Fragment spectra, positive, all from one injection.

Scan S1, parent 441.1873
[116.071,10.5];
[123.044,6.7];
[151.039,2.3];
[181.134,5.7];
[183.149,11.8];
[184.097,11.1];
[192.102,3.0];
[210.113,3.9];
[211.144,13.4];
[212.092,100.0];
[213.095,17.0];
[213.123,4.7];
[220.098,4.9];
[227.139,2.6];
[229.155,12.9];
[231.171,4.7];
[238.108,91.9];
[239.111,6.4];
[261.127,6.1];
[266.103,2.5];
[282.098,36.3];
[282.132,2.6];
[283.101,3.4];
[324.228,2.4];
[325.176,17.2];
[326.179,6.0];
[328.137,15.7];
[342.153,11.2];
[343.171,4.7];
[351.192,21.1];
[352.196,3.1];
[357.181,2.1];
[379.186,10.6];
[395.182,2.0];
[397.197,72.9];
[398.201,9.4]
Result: Formula candidates: C21H33N2O4S2+, score 0.75. The first would be C21H32N2O4S2 as [M+H]+. If C21H33N2O4S2+: peaks explained: 397.197 C20H33N2O2S2+, 379.186 C20H31N2OS2+, 351.192 C19H31N2S2+, 342.153 C20H24NO2S+, 328.137 C19H22NO2S+, 325.176 C17H29N2S2+, 282.098 C14H20NOS2+, 238.108 C12H16NO4+, 231.171 C11H23N2O3+, 229.155 C11H21N2O3+, 220.098 C12H14NO3+, 213.123 C10H17N2O3+, 212.092 C10H14NO4+, 211.144 C11H19N2O2+, 184.097 C9H14NO3+, 183.149 C10H19N2O+, 181.134 C10H17N2O+, 123.044 C7H7O2+, 116.071 C5H10NO2+. Losses from the precursor: CO2 to 397.197. Observed at 3.3 min.

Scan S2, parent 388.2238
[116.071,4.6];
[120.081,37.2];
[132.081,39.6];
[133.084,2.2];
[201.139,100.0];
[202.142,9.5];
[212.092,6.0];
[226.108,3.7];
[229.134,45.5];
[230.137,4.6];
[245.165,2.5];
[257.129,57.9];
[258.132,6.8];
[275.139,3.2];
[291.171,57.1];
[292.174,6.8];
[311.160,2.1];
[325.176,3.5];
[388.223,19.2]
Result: Likely formula C21H29N3O4 ([M+H]+, ion C21H30N3O4+). Class: Carboxylic acids and derivatives. Observed at 3.3 min.
Assigned peaks: m/z 116.071 C5H10NO2+; m/z 120.081 C8H10N+; m/z 132.081 C9H10N+; m/z 201.139 C13H17N2+; m/z 212.092 C10H14NO4+; m/z 229.134 C14H17N2O+; m/z 257.129 C15H17N2O2+; m/z 291.171 C16H23N2O3+; m/z 388.223 precursor

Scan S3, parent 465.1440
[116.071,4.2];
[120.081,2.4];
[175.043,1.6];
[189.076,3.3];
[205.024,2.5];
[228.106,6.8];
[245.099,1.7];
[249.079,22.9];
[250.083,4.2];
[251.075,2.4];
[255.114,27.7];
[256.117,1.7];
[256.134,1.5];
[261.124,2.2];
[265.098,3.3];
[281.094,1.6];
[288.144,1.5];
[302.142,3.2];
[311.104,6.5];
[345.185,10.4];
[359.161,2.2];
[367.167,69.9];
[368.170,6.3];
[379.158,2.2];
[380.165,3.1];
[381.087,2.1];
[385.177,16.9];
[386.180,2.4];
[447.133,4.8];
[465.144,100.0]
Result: Likely formula C16H31N2O8PS ([M+Na]+, ion C16H31N2NaO8PS+). Class: Carboxylic acids and derivatives. This ion alone may not settle the call. Observed at 3.4 min.
Assigned peaks: m/z 116.071 C5H10NO2+; m/z 228.106 C11H18NO2S+; m/z 302.142 C14H24NO4S+; m/z 367.167 C16H28N2NaO4S+; m/z 385.177 C16H30N2NaO5S+; m/z 447.133 C16H29N2NaO7PS+; m/z 465.144 precursor

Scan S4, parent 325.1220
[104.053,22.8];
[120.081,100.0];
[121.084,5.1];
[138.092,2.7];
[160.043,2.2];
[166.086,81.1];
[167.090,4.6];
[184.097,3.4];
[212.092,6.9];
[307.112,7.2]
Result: [M+H]+ of C15H20N2O4S; probably N-formylmethionylphenylalanine, CSCCC(NC=O)C(=O)NC(Cc1ccccc1)C(=O)O or a near isomer. Class: Carboxylic acids and derivatives. Observed at 3.4 min.
Assigned peaks: m/z 104.053 C4H10NS+; m/z 120.081 C8H10N+; m/z 166.086 C9H12NO2+; m/z 212.092 C10H14NO4+; m/z 307.112 C15H19N2O3S+
Candidates for C15H20N2O4S [M+H]+, with the chance of each: N-formylmethionylphenylalanine, CSCCC(NC=O)C(=O)NC(Cc1ccccc1)C(=O)O: 0.75; none of these: 0.25

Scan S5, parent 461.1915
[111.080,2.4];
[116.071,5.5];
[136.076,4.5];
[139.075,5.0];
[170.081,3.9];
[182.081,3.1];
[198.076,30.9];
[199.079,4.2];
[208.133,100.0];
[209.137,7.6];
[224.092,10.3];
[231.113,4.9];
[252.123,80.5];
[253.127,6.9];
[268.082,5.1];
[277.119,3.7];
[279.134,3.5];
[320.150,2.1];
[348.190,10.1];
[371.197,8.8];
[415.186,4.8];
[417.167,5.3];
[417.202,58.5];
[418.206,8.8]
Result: Losses from the precursor: CO2 to 417.202. Small ions: 116.071 C5H10NO2+. Observed at 3.4 min.

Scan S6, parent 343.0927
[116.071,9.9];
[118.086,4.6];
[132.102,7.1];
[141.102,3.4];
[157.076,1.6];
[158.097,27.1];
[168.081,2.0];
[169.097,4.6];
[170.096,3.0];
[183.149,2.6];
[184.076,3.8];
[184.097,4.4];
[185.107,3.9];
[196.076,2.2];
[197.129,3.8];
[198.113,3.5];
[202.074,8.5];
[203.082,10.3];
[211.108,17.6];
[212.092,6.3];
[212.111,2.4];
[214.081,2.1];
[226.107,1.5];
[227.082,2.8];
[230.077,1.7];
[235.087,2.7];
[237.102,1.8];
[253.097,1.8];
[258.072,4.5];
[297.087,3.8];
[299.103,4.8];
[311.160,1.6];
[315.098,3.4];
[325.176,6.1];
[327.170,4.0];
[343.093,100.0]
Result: Likely metal adduct ion. Observed at 3.5 min.

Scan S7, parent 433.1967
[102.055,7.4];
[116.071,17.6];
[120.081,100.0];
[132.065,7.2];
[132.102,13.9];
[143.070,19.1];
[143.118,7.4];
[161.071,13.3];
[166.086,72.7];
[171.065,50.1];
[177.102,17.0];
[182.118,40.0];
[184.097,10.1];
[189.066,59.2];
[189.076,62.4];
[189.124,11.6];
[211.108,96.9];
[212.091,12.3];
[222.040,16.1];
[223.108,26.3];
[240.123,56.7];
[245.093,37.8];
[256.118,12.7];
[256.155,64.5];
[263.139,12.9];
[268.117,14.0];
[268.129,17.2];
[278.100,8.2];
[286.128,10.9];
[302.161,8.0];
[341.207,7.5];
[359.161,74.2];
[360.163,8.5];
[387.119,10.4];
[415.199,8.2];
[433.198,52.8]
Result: Ion formula probably C22H29N2O7+. Observed at 3.5 min.
Assigned peaks: m/z 102.055 C4H8NO2+; m/z 116.071 C5H10NO2+; m/z 120.081 C8H10N+; m/z 132.065 C5H10NO3+; m/z 132.102 C6H14NO2+; m/z 143.070 C7H11O3+; m/z 143.118 C7H15N2O+; m/z 161.071 C9H9N2O+; m/z 166.086 C9H12NO2+; m/z 171.065 C8H11O4+; m/z 177.102 C10H13N2O+; m/z 182.118 C10H16NO2+; m/z 184.097 C9H14NO3+; m/z 189.066 C10H9N2O2+; m/z 189.076 C8H13O5+; m/z 189.124 C8H17N2O3+; m/z 211.108 C10H15N2O3+; m/z 212.091 C10H14NO4+; m/z 222.040 C10H8NO5+; m/z 223.108 C11H15N2O3+; m/z 240.123 C12H18NO4+; m/z 245.093 C13H13N2O3+; m/z 256.118 C12H18NO5+; m/z 256.155 C13H22NO4+; m/z 263.139 C14H19N2O3+; m/z 268.117 C13H18NO5+; m/z 286.128 C13H20NO6+; m/z 302.161 C14H24NO6+; m/z 359.161 C19H23N2O5+; m/z 433.198 precursor

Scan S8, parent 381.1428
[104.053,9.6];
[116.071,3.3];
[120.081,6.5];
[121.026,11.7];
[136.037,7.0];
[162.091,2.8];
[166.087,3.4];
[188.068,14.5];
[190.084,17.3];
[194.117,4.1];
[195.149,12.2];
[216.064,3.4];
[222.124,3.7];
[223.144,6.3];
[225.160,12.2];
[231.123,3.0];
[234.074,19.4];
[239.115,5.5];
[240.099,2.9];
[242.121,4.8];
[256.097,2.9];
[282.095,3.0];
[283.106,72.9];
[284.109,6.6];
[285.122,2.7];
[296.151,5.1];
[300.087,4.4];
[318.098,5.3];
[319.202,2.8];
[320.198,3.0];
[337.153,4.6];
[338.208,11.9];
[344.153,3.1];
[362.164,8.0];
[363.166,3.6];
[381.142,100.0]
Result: Likely formula C19H22N2O5 ([M+Na]+, ion C19H22N2NaO5+). Class: Carboxylic acids and derivatives. Observed at 3.5 min.
Assigned peaks: m/z 116.071 C5H10NO2+; m/z 120.081 C8H10N+; m/z 121.026 C5H6NaO2+; m/z 136.037 C5H7NNaO2+; m/z 166.087 C9H12NO2+; m/z 188.068 C9H11NNaO2+; m/z 190.084 C9H13NNaO2+; m/z 194.117 C11H16NO2+; m/z 195.149 C11H19N2O+; m/z 216.064 C10H11NNaO3+; m/z 223.144 C12H19N2O2+; m/z 231.123 C11H19O5+; m/z 234.074 C10H13NNaO4+; m/z 239.115 C13H16N2NaO+; m/z 283.106 C14H16N2NaO3+; m/z 300.087 C16H14NO5+; m/z 337.153 C18H22N2NaO3+; m/z 381.142 precursor

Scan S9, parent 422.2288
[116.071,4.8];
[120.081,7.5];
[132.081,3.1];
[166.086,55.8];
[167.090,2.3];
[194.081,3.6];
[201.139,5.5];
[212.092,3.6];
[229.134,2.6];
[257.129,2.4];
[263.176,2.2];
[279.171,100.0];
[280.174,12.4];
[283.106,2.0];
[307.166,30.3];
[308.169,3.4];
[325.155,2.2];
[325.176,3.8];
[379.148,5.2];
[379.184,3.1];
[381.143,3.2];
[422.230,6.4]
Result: Likely formula C21H31N3O6 ([M+H]+, ion C21H32N3O6+). Observed at 3.5 min.
Assigned peaks: m/z 116.071 C5H10NO2+; m/z 120.081 C8H10N+; m/z 166.086 C9H12NO2+; m/z 201.139 C13H17N2+; m/z 279.171 C15H23N2O3+; m/z 307.166 C16H23N2O4+; m/z 422.230 precursor

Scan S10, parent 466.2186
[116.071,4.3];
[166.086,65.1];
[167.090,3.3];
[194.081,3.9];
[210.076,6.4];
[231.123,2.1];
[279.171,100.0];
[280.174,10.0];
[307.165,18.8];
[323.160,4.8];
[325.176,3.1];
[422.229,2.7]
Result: Likely formula C22H31N3O8 ([M+H]+, ion C22H32N3O8+). Class: Carboxylic acids and derivatives. Observed at 3.5 min.
Assigned peaks: m/z 116.071 C5H10NO2+; m/z 166.086 C9H12NO2+; m/z 210.076 C10H12NO4+; m/z 279.171 C15H23N2O3+; m/z 307.165 C16H23N2O4+; m/z 323.160 C16H23N2O5+

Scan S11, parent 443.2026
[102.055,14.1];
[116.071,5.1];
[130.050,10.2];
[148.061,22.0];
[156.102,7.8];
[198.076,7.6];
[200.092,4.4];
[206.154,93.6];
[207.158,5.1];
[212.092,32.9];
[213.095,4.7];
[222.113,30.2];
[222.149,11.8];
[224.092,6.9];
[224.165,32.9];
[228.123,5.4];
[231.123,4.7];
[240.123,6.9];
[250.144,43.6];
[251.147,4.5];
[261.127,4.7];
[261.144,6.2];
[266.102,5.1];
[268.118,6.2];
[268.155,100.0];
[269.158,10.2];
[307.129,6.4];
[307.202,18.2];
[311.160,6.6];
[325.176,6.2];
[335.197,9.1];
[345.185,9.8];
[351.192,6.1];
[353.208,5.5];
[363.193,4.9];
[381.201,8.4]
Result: Formula candidates: C20H31N2O9+, score 0.87; C21H35N2O4S2+, score 0.11. The first would be C20H30N2O9 as [M+H]+. If C20H31N2O9+: main product ions: 381.201 C19H29N2O6+, 363.193 C19H27N2O5+, 353.208 C18H29N2O5+, 351.192 C18H27N2O5+, 335.197 C18H27N2O4+, 325.176 C16H25N2O5+, 311.160 C15H23N2O5+, 307.202 C17H27N2O3+, 307.129 C15H19N2O5+, 268.155 C14H22NO4+, 268.118 C13H18NO5+, 266.102 C13H16NO5+, 261.144 C11H21N2O5+, 261.127 C19H17O+, 250.144 C14H20NO3+, 240.123 C12H18NO4+, 231.123 C11H19O5+, 228.123 C11H18NO4+, 224.165 C13H22NO2+, 224.092 C11H14NO4+, 222.149 C13H20NO2+, 222.113 C12H16NO3+, 212.092 C10H14NO4+, 206.154 C13H20NO+, 200.092 C9H14NO4+, 198.076 C9H12NO4+, 156.102 C8H14NO2+, 148.061 C5H10NO4+, 130.050 C5H8NO3+, 116.071 C5H10NO2+, 102.055 C4H8NO2+. Observed at 3.6 min.

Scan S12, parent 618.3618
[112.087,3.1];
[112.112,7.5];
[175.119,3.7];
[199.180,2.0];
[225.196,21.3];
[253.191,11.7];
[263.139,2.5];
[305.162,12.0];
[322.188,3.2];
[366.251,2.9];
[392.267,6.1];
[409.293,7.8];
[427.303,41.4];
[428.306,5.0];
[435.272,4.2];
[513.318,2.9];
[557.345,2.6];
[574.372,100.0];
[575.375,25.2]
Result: Likely formula C30H47N7O7 ([M+H]+, ion C30H48N7O7+). Observed at 3.8 min.
Assigned peaks: m/z 112.112 C7H14N+; m/z 225.196 C13H25N2O+; m/z 253.191 C14H25N2O2+; m/z 305.162 C15H21N4O3+; m/z 392.267 C20H34N5O3+; m/z 409.293 C20H37N6O3+; m/z 427.303 C20H39N6O4+; m/z 435.272 C21H35N6O4+; m/z 574.372 C29H48N7O5+

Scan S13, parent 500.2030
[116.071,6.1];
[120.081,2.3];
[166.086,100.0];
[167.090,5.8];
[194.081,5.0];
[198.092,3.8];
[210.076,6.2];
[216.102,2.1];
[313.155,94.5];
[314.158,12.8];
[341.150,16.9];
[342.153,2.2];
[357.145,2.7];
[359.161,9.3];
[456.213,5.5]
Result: Formula candidates: C25H30N3O8+, score 0.45. Small ions: 116.071 C5H10NO2+. Observed at 3.8 min.

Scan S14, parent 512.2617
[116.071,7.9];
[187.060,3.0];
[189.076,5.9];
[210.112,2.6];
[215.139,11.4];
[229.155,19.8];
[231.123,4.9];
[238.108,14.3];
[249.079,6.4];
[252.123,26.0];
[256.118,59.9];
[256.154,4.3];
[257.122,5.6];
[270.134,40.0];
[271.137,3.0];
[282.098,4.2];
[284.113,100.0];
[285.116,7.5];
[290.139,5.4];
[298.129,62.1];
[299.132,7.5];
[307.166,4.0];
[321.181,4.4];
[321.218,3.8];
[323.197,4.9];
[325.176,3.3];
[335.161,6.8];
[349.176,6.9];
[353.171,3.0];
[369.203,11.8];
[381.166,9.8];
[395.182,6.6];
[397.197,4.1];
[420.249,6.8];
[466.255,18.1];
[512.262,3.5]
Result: Ion formula probably C25H34N7O5+. Observed at 3.9 min.
Assigned peaks: m/z 116.071 C5H10NO2+; m/z 189.076 C8H13O5+; m/z 215.139 C10H19N2O3+; m/z 229.155 C11H21N2O3+; m/z 231.123 C11H19O5+; m/z 238.108 C12H16NO4+; m/z 252.123 C13H18NO4+; m/z 256.118 C12H18NO5+; m/z 256.154 C13H22NO4+; m/z 270.134 C13H20NO5+; m/z 290.139 C16H20NO4+; m/z 323.197 C17H27N2O4+; m/z 349.176 C18H25N2O5+; m/z 369.203 C19H25N6O2+; m/z 381.166 C19H21N6O3+; m/z 395.182 C20H23N6O3+; m/z 397.197 C20H25N6O3+; m/z 466.255 C24H32N7O3+; m/z 512.262 precursor

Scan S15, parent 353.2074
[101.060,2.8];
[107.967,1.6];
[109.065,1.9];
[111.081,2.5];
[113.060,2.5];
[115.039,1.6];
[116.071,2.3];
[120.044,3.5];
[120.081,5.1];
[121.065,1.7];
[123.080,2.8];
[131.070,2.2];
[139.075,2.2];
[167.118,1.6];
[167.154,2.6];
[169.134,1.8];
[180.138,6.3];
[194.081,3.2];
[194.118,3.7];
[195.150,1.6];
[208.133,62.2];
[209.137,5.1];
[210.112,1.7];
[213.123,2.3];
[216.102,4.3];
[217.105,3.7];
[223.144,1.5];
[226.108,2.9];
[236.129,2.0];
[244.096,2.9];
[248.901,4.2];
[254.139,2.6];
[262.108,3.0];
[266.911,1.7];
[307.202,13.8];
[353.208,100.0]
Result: Ion formula probably C18H29N2O5+. Observed at 3.9 min.
Assigned peaks: m/z 101.060 C5H9O2+; m/z 111.081 C7H11O+; m/z 113.060 C6H9O2+; m/z 120.044 C7H6NO+; m/z 120.081 C8H10N+; m/z 123.080 C8H11O+; m/z 167.154 C10H19N2+; m/z 180.138 C11H18NO+; m/z 194.081 C10H12NO3+; m/z 194.118 C11H16NO2+; m/z 208.133 C12H18NO2+; m/z 226.108 C11H16NO4+; m/z 254.139 C13H20NO4+; m/z 307.202 C17H27N2O3+; m/z 353.208 precursor

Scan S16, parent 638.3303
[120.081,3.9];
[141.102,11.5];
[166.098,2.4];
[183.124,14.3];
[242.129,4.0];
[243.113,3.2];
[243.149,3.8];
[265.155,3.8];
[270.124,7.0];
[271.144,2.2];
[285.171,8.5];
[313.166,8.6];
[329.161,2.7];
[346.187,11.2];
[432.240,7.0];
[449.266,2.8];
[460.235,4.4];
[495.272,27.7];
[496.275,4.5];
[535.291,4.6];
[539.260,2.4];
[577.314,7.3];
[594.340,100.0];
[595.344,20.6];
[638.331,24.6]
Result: Ion formula probably C32H44N7O7+. Observed at 3.9 min.
Assigned peaks: m/z 141.102 C7H13N2O+; m/z 183.124 C8H15N4O+; m/z 270.124 C15H16N3O2+; m/z 285.171 C16H21N4O+; m/z 495.272 C26H35N6O4+; m/z 535.291 C30H39N4O5+; m/z 577.314 C31H41N6O5+; m/z 594.340 C31H44N7O5+; m/z 638.331 precursor

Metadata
Organism: Pseudomonas sp. GM74
MS platform: Q Exactive
Preparation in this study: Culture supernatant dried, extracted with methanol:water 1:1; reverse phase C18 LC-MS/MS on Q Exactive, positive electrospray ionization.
Sample: method: C18 reverse phase, positive mode, Q Exactive; medium: R2A; material: culture supernatant; extract: methanol-water (1:1); strain: Pseudomonas sp. GM74
Dataset: Populus trees 153 microbial isolates
Keywords: Populus tree, Plant-microbiome
